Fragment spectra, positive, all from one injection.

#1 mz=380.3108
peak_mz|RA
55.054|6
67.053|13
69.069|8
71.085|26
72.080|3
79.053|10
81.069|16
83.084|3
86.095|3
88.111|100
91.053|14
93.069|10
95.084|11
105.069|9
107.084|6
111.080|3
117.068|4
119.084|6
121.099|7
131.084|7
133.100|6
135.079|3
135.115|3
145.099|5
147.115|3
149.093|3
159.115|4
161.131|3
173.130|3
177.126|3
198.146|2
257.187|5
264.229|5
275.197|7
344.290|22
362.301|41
Losses from the precursor: H2O to 362.301, 2 H2O to 344.290. Small ions: 55.054 C4H7+. Formula: undetermined. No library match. Observed at 7.4 min.

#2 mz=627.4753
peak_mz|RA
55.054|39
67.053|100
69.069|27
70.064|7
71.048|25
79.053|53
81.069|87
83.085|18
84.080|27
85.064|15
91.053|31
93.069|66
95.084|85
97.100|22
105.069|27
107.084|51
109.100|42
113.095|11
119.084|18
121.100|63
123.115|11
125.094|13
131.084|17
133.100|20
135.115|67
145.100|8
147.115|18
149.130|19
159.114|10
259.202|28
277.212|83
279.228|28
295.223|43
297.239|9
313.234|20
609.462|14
Losses from the precursor: H2O to 609.462. Small ions: 55.054 C4H7+. Formula: undetermined. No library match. Observed at 7.4 min.

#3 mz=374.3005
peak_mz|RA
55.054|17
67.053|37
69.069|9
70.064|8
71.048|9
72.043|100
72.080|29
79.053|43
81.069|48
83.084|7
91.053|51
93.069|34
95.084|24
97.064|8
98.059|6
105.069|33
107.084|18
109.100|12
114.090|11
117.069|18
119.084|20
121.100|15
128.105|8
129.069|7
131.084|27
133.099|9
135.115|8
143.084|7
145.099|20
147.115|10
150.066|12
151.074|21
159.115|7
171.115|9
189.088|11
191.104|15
Small ions: 70.064 C4H8N+, 55.054 C4H7+. Formula: undetermined. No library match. Observed at 7.4 min.

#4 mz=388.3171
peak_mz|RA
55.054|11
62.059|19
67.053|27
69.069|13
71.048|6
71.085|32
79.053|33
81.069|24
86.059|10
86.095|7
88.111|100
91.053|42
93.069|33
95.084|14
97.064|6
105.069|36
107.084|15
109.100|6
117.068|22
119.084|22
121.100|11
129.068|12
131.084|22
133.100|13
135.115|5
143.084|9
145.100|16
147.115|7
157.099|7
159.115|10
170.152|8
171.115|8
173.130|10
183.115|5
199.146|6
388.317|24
Small ions: 62.059 C2H8NO+, 55.054 C4H7+. Formula: undetermined. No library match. Observed at 7.4 min.

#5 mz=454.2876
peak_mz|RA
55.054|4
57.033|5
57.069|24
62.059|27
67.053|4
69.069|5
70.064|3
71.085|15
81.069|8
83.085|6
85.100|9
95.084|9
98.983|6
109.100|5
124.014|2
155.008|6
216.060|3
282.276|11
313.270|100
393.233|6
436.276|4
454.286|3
Small ions: 62.059 C2H8NO+, 57.069 C4H9+. Formula: undetermined. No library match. Observed at 7.4 min.

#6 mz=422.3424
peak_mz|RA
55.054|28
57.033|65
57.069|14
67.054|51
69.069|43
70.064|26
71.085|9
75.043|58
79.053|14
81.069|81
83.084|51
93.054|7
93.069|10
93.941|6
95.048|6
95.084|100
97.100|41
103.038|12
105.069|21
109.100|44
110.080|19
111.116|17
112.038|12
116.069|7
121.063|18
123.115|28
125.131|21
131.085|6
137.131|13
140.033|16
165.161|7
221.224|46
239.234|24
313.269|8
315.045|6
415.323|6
Small ions: 69.069 C5H9+, 67.054 C5H7+, 57.069 C4H9+, 57.033 C3H5O+, 55.054 C4H7+. Formula: undetermined. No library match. Observed at 7.5 min.

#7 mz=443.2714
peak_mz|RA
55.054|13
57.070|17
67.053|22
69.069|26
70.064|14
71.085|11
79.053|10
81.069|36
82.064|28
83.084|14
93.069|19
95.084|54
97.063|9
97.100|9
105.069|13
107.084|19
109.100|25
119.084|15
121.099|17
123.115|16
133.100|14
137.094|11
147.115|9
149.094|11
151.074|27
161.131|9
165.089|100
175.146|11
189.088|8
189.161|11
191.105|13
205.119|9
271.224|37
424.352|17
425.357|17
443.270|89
Small ions: 57.070 C4H9+, 55.054 C4H7+. Formula: undetermined. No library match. Observed at 7.5 min.

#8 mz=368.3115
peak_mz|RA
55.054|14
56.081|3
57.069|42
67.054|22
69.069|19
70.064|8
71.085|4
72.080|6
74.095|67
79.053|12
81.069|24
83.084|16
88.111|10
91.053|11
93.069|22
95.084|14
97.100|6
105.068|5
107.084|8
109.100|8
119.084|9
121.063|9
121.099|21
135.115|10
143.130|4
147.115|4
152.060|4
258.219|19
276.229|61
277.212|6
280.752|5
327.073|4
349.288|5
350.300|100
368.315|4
Losses from the precursor: H2O to 350.300. Small ions: 67.054 C5H7+, 57.069 C4H9+, 55.054 C4H7+. Formula: undetermined. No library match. Observed at 7.4 min.

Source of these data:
Organism: Mus musculus
Mass spectrometer: Q Exactive
Study design: Fecal metabolomes of mice made hyperglycemic with streptozotocin or given a sham vehicle, then treated with antibiotic. The study asks how hyperglycemia affects gut metabolome resilience to antibiotic treatment.
Sample: material: feces; method: Q Exactive; strain: C57BL/6J
Dataset: Hyperglycemic Gut Antibiotic Resilience
